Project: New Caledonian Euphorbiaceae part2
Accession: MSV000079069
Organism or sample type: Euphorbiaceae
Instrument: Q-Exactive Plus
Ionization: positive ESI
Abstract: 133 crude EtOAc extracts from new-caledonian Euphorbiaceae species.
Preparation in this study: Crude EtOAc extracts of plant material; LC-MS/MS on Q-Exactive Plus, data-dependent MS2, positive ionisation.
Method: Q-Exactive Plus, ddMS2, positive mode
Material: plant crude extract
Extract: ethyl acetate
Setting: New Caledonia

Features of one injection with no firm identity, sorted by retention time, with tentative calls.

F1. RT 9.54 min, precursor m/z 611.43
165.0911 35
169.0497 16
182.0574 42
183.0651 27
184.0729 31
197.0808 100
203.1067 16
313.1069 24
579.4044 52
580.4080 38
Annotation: Small ions: 169.0497 C8H9O4+. No formula scored well. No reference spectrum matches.

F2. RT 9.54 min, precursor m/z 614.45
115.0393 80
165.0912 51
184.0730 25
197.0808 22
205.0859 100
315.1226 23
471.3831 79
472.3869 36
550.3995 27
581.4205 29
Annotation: Small ions: 115.0393 C5H7O3+. No formula scored well. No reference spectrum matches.

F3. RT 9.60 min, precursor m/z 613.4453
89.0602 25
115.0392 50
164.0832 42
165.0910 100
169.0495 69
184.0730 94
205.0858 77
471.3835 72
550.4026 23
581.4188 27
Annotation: Small ions: 115.0392 C5H7O3+, 89.0602 C4H9O2+. Commonly read as 89.0602 (polyethylene glycol unit), though other structures fit. No formula scored well. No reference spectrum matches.

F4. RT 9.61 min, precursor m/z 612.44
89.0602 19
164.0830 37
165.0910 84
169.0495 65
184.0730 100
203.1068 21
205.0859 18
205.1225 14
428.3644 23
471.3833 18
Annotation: Small ions: 89.0602 C4H9O2+. Commonly read as 89.0602 (polyethylene glycol unit), though other structures fit. No formula scored well. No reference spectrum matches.
